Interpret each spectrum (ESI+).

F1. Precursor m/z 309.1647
84.0809 999 C5H10N+
96.0447 80 C5H6NO+
122.0711 222
128.0703 381 C6H10NO2+
130.0863 470 C6H12NO2+
170.0636 255
180.1014 75 C10H14NO2+
188.0744 102
225.1237 415 C11H17N2O3+
273.1453 58 C12H21N2O5+
ID: [M+H]+ of C12H24N2O7; best candidate, uncertain: fructosyl-lysine, NC(CCCCNCC(=O)C(O)C(O)C(O)CO)C(=O)O. Observed at 0.2 min.
Possible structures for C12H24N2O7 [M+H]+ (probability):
fructosyl-lysine, NC(CCCCNCC(=O)C(O)C(O)C(O)CO)C(=O)O, p=0.66
none of these, p=0.34

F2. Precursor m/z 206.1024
60.0448 182 C2H6NO+
72.0811 244 C4H10N+
74.0603 207 C3H8NO+
84.0808 336 C5H10N+
87.0440 192 C4H7O2+
130.0863 155 C6H12NO2+
160.0968 230 C7H14NO3+
188.0921 218 C8H14NO4+
196.0375 488
206.1037 999 precursor
ID: Likely formula C8H15NO5 ([M+H]+, ion C8H16NO5+). Observed at 0.3 min.

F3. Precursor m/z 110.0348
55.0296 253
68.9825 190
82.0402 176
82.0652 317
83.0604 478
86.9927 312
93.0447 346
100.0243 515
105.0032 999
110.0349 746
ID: The ion is C4H4N3O+. May be an in-source fragment. Observed at 0.4 min.

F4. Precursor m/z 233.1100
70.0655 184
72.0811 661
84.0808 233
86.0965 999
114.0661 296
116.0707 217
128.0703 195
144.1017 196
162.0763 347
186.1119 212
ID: Fragments with one fitting formula: 72.0811 C4H10N+, 70.0655 C4H8N+. Possible markers: 70.0655 (proline immonium). Observed at 0.5 min.

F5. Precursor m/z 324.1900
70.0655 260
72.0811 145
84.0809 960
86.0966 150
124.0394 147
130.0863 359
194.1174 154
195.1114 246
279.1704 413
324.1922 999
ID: Fragments with one fitting formula: 130.0863 C6H12NO2+, 124.0394 C6H6NO2+, 86.0966 C5H12N+, 84.0809 C5H10N+, 72.0811 C4H10N+, 70.0655 C4H8N+. Possible markers: 86.0966 (leucine or isoleucine immonium), 84.0809 (lysine or pipecolate immonium), 70.0655 (proline immonium). Observed at 0.5 min.

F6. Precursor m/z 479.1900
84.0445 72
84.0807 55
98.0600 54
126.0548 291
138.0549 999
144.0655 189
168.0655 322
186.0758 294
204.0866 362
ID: Fragments with one fitting formula: 168.0655 C8H10NO3+, 144.0655 C6H10NO3+, 138.0549 C7H8NO2+, 126.0548 C6H8NO2+, 98.0600 C5H8NO+, 84.0807 C5H10N+, 84.0445 C4H6NO+. Observed at 0.5 min.

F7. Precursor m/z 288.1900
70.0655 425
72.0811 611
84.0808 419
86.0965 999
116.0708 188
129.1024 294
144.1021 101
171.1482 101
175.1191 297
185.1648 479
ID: Fragments with one fitting formula: 144.1021 C7H14NO2+, 129.1024 C6H13N2O+, 116.0708 C5H10NO2+, 86.0965 C5H12N+, 84.0808 C5H10N+, 72.0811 C4H10N+, 70.0655 C4H8N+. Possible markers: 86.0965 (leucine or isoleucine immonium), 84.0808 (lysine or pipecolate immonium), 70.0655 (proline immonium). Observed at 0.6 min.

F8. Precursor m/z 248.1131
60.0448 494 C2H6NO+
104.0528 416
110.0601 366 C6H8NO+
116.0704 419 C5H10NO2+
138.0551 405 C7H8NO2+
139.0389 528 C7H7O3+
198.0763 326 C9H12NO4+
230.1016 366 C10H16NO5+
232.0598 326
248.1138 999 precursor
ID: Ion formula probably C10H18NO6+. Observed at 0.6 min.

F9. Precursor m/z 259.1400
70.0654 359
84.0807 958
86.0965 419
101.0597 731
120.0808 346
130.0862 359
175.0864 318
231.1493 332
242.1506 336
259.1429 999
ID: Formula candidates: C10H19N4O4+ (79% of fragment height). Fragments with one fitting formula: 130.0862 C6H12NO2+, 120.0808 C8H10N+, 101.0597 C5H9O2+, 86.0965 C5H12N+, 84.0807 C5H10N+, 70.0654 C4H8N+. Possible markers: 120.0808 (phenylalanine immonium), 86.0965 (leucine or isoleucine immonium), 84.0807 (lysine or pipecolate immonium). Observed at 0.6 min.

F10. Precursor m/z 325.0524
70.0654 118 C4H8N+
84.0810 465 C5H10N+
116.0164 101 C4H6NOS+
122.0267 102 C3H8NO2S+
130.0863 205 C6H12NO2+
146.0271 117 C5H8NO2S+
162.0218 999 C5H8NO3S+
164.0377 124 C5H10NO3S+
182.1295 106
307.1307 264
ID: Likely N,N'-Diacetyl-L-cystine, CC(=O)NC(CSSCC(NC(C)=O)C(=O)O)C(=O)O (C10H16N2O6S2, [M+H]+). Observed at 0.6 min.
Possible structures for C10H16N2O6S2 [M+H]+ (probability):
N,N'-Diacetyl-L-cystine, CC(=O)NC(CSSCC(NC(C)=O)C(=O)O)C(=O)O, p=0.77
CC(=O)NC(CSSCC(NC(C)=O)C(=O)O)OC=O, p=0.06
CC(=O)N(C(C)=O)C(CSSCC(N)C(=O)O)C(=O)O, p=0.03
none of these, p=0.14

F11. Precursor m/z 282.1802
70.0654 112 C4H8N+
84.0809 280 C5H10N+
87.0442 209 C4H7O2+
110.0713 695 C5H8N3+
130.0867 119 C6H12NO2+
156.0766 208 C6H10N3O2+
222.0758 207
236.1765 526 C13H22N3O+
246.0745 102
282.1812 999 precursor
ID: Likely 3-(1H-imidazol-5-yl)-2-(octanoylamino)propanoic acid, CCCCCCCC(=O)NC(Cc1cnc[nH]1)C(=O)O or a close isomer (C14H23N3O3, [M+H]+). Observed at 0.7 min.
Possible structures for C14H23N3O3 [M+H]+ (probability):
3-(1H-imidazol-5-yl)-2-(octanoylamino)propanoic acid, CCCCCCCC(=O)NC(Cc1cnc[nH]1)C(=O)O, p=0.14
CCC(CC)CCC(=O)NC(Cc1cnc[nH]1)C(=O)O (in silico), p=0.04
none of these, p=0.82

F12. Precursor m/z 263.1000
55.0547 85 C4H7+
84.0808 66 C5H10N+
87.0441 226 C4H7O2+
101.0599 70 C5H9O2+
160.0392 271 C9H6NO2+
160.0759 73 C10H10NO+
163.0866 409 C9H11N2O+
182.1289 209
246.0755 999 C13H12NO4+
263.1008 456 precursor
ID: Ion formula probably C13H15N2O4+. Observed at 0.8 min.

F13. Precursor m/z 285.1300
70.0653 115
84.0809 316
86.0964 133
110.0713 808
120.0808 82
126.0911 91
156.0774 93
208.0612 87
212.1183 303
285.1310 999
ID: Fragments with one fitting formula: 126.0911 C7H12NO+, 110.0713 C5H8N3+, 84.0809 C5H10N+, 70.0653 C4H8N+. Possible markers: 110.0713 (histidine immonium), 84.0809 (lysine or pipecolate immonium). Observed at 0.8 min.

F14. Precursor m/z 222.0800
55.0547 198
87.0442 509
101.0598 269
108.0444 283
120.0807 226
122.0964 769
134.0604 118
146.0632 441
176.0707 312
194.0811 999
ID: Fragments with one fitting formula: 120.0807 C8H10N+, 101.0598 C5H9O2+, 87.0442 C4H7O2+, 55.0547 C4H7+. Possible markers: 120.0807 (phenylalanine immonium). Observed at 0.8 min.

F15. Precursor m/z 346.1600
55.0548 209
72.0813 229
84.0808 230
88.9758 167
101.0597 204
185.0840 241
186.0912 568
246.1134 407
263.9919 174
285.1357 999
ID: Fragments with one fitting formula: 101.0597 C5H9O2+, 84.0808 C5H10N+, 72.0813 C4H10N+, 55.0548 C4H7+. Possible markers: 84.0808 (lysine or pipecolate immonium). Observed at 0.8 min.

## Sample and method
Species: Mus musculus
MS platform: Q Exactive
Sample: social defeat: SHC; setting: chronic disruption of rhythms; strain: C57BL/6N; treatment: vehicle (borate-buffered saline); time: day -1; material: feces; method: C18 reverse phase, positive mode, Q Exactive; latitude and longitude as deposited: 40.10 N, 107.25 W
Data set: ONR Primary - Stool
